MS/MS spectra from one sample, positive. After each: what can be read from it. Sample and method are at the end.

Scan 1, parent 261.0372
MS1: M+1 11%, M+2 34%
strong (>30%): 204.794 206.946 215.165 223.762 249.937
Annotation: Reads as inorganic or metal-containing ion. (p = 0.65). RT 6.9 min. Energy setting: 50.

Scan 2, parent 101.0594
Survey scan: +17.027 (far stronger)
strong (>30%): 55.054 [C4H7+ (CH2O2 lost)] 101.060 [C5H9O2+ precursor]
medium (5-30%): 59.049 [C3H7O+ (C2H2O lost)] 94.907
Annotation: Likely formula C5H8O2 ([M+H]+, ion C5H9O2+). (p = 0.83). RT 6.9 min. Energy setting: 50.
Ranked candidates for C5H8O2 [M+H]+: 0.30 Acetylacetone, CC(=O)CC(C)=O; 0.11 3,3-Dimethylacrylic acid, CC(C)=CC(=O)O; 0.08 Tiglic acid, CC=C(C)C(=O)O; 0.06 3-propan-2-yloxiran-2-one, CC(C)C1OC1=O; 0.45 other

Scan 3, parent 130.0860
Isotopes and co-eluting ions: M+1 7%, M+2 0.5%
strong (>30%): 84.081 [C5H10N+ (CH2O2 lost)] 130.086 [C6H12NO2+ precursor]
weak (<5%): 56.049
Annotation: [M+H]+ of C6H11NO2; best candidate, uncertain: Pipecolic acid, O=C(O)C1CCCCN1. Likely class: Carboxylic acids and derivatives. (p = 0.67). RT 6.9 min. Energy setting: 50.
Ranked candidates for C6H11NO2 [M+H]+: 0.67 Pipecolic acid, O=C(O)C1CCCCN1; 0.33 other

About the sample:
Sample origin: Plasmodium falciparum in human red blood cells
Mass spectrometer: Thermo Orbitrap Exploris 240
Sample: strain: PfD7-GFP; material: red blood cells; treatment: vehicle (DMSO); time: 12 h; health: infected; chromatography: HILIC; Atlantis Premier BEH Z-HILIC (100 x 2.1mm, 1.7um)
Project: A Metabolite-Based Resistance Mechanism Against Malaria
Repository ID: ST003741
